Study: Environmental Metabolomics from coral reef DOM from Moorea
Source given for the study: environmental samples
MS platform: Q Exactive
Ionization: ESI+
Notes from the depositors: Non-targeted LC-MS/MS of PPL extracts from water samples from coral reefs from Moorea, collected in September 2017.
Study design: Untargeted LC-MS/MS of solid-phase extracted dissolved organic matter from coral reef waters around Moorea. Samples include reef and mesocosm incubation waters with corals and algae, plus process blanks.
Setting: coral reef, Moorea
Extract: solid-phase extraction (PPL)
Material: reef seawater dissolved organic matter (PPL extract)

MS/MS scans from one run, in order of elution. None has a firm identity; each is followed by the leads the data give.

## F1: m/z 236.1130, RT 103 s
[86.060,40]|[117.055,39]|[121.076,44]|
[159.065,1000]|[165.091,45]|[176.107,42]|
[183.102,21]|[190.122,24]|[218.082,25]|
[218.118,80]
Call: Likely triacetin, CC(=O)OCC(COC(C)=O)OC(C)=O (C9H14O6, [M+NH4]+).
Peak formulas, by exact mass: 159.065 = C7H11O4+
Structure candidates for C9H14O6 [M+NH4]+, most likely first: triacetin, CC(=O)OCC(COC(C)=O)OC(C)=O 0.81; 1,1-diacetyloxypropan-2-yl acetate, CC(=O)OC(C)C(OC(C)=O)OC(C)=O 0.04; not listed 0.15

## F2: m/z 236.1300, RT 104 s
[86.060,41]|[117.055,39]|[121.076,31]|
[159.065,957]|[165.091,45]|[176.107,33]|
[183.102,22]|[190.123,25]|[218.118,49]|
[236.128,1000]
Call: Best ion formula, uncertain: C13H18NO3+.

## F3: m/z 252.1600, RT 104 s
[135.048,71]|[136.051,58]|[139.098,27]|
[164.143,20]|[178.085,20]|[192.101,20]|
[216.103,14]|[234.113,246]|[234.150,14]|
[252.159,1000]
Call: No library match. No formula scored well. By mass alone: 164.143 C11H18N+.

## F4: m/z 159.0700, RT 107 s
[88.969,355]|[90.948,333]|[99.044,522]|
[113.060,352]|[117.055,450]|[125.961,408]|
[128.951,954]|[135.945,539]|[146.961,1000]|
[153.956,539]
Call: Reads as inorganic or metal-containing ion. A better scan would help confirm this.

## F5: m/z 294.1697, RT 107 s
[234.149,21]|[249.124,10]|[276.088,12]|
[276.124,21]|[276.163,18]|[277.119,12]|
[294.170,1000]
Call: The ion is C16H24NO4+. A better scan would help confirm this.

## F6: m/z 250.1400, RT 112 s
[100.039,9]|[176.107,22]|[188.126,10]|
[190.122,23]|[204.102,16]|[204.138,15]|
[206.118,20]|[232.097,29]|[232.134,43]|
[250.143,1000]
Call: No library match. No formula scored well. By mass alone: 100.039 C4H6NO2+.

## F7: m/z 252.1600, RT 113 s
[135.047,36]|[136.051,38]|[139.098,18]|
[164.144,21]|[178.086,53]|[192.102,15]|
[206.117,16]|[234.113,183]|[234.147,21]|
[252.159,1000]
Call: Best ion formula, uncertain: C14H22NO3+. Another ion of the same compound would help confirm this.

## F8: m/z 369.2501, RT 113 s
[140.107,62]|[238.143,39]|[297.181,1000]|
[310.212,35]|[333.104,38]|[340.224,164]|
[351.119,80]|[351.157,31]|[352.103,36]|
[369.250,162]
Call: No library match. Candidate ion formulas, none certain: C18H33N4O4+, score 0.50. By mass alone: 140.107 C8H14NO+.

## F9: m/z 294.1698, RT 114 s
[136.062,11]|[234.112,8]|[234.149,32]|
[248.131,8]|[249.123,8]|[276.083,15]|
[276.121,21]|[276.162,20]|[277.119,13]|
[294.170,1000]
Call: The ion is C16H24NO4+. A better scan would help confirm this.

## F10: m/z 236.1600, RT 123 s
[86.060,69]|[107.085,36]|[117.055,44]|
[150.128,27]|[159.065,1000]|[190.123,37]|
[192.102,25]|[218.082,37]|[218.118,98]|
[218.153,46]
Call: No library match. No formula scored well. By mass alone: 86.060 C4H8NO+.

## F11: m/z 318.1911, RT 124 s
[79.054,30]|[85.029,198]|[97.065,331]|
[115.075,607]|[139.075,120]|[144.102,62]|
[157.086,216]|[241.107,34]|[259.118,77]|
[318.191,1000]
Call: A weak lead: CAR 8:1;O2, C15H27NO6, [M+H]+.
Peak formulas, by exact mass: 79.054 = C6H7+; 85.029 = C4H5O2+; 97.065 = C6H9O+; 115.075 = C6H11O2+; 139.075 = C8H11O2+; 144.102 = C7H14NO2+; 157.086 = C8H13O3+; 241.107 = C12H17O5+; 259.118 = C12H19O6+; 318.191 = precursor

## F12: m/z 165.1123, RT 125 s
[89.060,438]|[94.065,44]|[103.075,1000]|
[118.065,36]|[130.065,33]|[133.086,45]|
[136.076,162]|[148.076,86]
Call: Likely Triethylene glycol monomethyl ether, COCCOCCOCCO (C7H16O4, [M+H]+).
Peak formulas, by exact mass: 89.060 = C4H9O2+; 103.075 = C5H11O2+ from *CCOCCOC; 133.086 = C6H13O3+
Structure candidates for C7H16O4 [M+H]+, most likely first: Triethylene glycol monomethyl ether, COCCOCCOCCO 0.72; not listed 0.28

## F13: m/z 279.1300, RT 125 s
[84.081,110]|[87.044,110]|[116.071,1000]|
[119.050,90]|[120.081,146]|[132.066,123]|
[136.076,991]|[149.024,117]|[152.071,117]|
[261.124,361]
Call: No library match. No formula scored well. By mass alone: 152.071 C8H10NO2+, 136.076 C8H10NO+, 132.066 C5H10NO3+, 120.081 C8H10N+, 116.071 C5H10NO2+, 87.044 C4H7O2+, 84.081 C5H10N+. Often a marker: 136.076 (tyrosine immonium); isomers are possible.

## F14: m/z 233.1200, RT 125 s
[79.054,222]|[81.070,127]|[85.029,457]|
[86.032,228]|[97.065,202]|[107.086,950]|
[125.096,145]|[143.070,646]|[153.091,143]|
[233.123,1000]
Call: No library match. Candidate ion formulas, none certain: C11H21O3S+, score 0.27. By mass alone: 143.070 C7H11O3+, 125.096 C8H13O+, 97.065 C6H9O+, 85.029 C4H5O2+, 81.070 C6H9+.

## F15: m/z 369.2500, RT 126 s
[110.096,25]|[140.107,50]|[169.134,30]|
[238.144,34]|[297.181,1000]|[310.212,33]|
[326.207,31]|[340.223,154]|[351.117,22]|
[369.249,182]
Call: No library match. Candidate ion formulas, none certain: C18H33N4O4+, score 0.82. If right, neutral C18H32N4O4, [M+H]+. Assuming C18H33N4O4+: fragments: 340.223 C17H30N3O4+, 297.181 C15H25N2O4+, 140.107 C8H14NO+.

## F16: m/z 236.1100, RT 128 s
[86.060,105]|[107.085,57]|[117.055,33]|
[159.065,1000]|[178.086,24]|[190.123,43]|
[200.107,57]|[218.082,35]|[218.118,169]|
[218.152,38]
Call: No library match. No formula scored well. By mass alone: 107.085 C8H11+, 86.060 C4H8NO+.

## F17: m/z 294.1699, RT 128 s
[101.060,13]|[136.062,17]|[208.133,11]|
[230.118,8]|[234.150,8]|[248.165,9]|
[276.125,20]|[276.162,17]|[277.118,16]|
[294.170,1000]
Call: The ion is C16H24NO4+. A better scan would help confirm this.

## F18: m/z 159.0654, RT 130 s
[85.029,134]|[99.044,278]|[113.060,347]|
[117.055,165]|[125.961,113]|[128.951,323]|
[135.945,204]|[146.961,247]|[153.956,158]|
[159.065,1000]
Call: The ion is C7H11O4+. Possibly formed in the source.

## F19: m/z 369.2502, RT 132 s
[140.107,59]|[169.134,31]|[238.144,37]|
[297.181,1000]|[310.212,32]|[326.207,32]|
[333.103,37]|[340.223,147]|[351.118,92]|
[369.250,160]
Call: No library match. Candidate ion formulas, none certain: C18H33N4O4+, score 0.32. By mass alone: 140.107 C8H14NO+.

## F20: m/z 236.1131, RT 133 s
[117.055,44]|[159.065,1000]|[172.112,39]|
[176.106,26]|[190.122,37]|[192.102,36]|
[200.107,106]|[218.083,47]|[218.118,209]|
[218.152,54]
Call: Likely triacetin, CC(=O)OCC(COC(C)=O)OC(C)=O (C9H14O6, [M+NH4]+).
Peak formulas, by exact mass: 117.055 = C5H9O3+; 159.065 = C7H11O4+
Structure candidates for C9H14O6 [M+NH4]+, most likely first: triacetin, CC(=O)OCC(COC(C)=O)OC(C)=O 0.81; 1,1-diacetyloxypropan-2-yl acetate, CC(=O)OC(C)C(OC(C)=O)OC(C)=O 0.04; not listed 0.15

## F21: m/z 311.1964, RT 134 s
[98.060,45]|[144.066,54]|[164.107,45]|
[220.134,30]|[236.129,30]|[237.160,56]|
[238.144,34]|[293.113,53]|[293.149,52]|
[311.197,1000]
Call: Best ion formula, uncertain: C16H27N2O4+. Another ion of the same compound would help confirm this.
Peak formulas, by exact mass: 98.060 = C5H8NO+; 144.066 = C6H10NO3+; 164.107 = C10H14NO+; 220.134 = C13H18NO2+; 236.129 = C13H18NO3+; 237.160 = C13H21N2O2+; 238.144 = C13H20NO3+; 311.197 = precursor

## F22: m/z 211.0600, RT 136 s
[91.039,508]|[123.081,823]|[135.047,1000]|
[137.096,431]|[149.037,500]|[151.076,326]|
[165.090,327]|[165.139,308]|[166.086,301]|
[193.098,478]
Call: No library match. No formula scored well. By mass alone: 151.076 C9H11O2+, 123.081 C8H11O+, 91.039 C3H7O3+.

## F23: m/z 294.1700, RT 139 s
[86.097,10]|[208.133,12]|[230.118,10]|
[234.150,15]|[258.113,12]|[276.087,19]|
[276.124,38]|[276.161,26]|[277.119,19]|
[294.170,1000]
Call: Best ion formula, uncertain: C16H24NO4+.

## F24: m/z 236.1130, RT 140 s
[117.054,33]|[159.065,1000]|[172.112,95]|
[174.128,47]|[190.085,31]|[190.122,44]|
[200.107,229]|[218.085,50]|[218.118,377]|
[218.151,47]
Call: Likely triacetin, CC(=O)OCC(COC(C)=O)OC(C)=O (C9H14O6, [M+NH4]+).
Peak formulas, by exact mass: 159.065 = C7H11O4+
Structure candidates for C9H14O6 [M+NH4]+, most likely first: triacetin, CC(=O)OCC(COC(C)=O)OC(C)=O 0.80; 1,1-diacetyloxypropan-2-yl acetate, CC(=O)OC(C)C(OC(C)=O)OC(C)=O 0.04; not listed 0.16

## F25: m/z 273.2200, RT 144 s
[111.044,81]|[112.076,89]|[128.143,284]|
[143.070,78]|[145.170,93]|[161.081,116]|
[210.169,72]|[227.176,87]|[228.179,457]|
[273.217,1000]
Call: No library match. No formula scored well.

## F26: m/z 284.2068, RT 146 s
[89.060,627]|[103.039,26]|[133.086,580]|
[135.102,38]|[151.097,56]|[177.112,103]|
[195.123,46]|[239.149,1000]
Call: Tentatively 3,6,9,12,15-Pentaoxaheptadecan-1-ol, CCOCCOCCOCCOCCOCCO (C12H26O6, [M+NH4]+). Class: Organooxygen compounds.
Peak formulas, by exact mass: 89.060 = C4H9O2+; 133.086 = C6H13O3+; 151.097 = C6H15O4+; 195.123 = C8H19O5+; 239.149 = C10H23O6+
Structure candidates for C12H26O6 [M+NH4]+, most likely first: 3,6,9,12,15-Pentaoxaheptadecan-1-ol, CCOCCOCCOCCOCCOCCO 0.55; not listed 0.45

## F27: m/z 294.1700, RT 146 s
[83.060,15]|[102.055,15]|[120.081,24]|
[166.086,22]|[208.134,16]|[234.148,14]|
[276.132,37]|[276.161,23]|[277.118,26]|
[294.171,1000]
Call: The ion is C16H24NO4+. A better scan would help confirm this.

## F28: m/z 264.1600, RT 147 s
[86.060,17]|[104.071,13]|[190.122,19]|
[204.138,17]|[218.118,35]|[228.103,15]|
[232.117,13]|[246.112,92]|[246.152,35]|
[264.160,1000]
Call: The ion is C15H22NO3+.
Peak formulas, by exact mass: 86.060 = C4H8NO+; 104.071 = C4H10NO2+; 190.122 = C12H16NO+; 204.138 = C13H18NO+; 218.118 = C13H16NO2+; 264.160 = precursor

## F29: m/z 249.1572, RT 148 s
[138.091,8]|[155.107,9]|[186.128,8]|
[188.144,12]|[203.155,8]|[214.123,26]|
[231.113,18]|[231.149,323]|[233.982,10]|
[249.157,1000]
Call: The ion is C12H22N2NaO2+. Another ion of the same compound would help confirm this.

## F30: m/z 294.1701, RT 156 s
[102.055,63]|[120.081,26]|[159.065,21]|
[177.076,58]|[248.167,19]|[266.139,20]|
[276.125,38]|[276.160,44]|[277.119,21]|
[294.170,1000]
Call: The ion is C16H24NO4+. A better scan would help confirm this.
Peak formulas, by exact mass: 102.055 = C4H8NO2+; 120.081 = C8H10N+; 159.065 = C7H11O4+; 266.139 = C14H20NO4+; 276.160 = C16H22NO3+; 294.170 = precursor

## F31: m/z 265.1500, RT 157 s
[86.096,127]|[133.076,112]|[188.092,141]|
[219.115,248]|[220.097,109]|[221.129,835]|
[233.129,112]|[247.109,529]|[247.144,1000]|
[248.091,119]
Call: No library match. No formula scored well. By mass alone: 133.076 C8H9N2+, 86.096 C5H12N+.

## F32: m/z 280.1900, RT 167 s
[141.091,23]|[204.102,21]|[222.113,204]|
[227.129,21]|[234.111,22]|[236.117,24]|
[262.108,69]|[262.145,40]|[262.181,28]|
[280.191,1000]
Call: Best ion formula, uncertain: C16H26NO3+.
Peak formulas, by exact mass: 141.091 = C8H13O2+; 222.113 = C12H16NO3+; 262.181 = C16H24NO2+; 280.191 = precursor

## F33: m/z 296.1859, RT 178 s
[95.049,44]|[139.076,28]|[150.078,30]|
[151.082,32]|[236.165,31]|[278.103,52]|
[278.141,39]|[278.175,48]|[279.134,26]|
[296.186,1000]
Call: The ion is C16H26NO4+.
Peak formulas, by exact mass: 95.049 = C6H7O+; 139.076 = C8H11O2+; 236.165 = C14H22NO2+; 278.175 = C16H24NO3+; 296.186 = precursor

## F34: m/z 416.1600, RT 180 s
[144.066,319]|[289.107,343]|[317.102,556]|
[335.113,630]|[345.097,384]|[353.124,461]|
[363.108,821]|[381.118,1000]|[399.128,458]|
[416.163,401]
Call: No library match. No formula scored well. By mass alone: 144.066 C6H10NO3+.
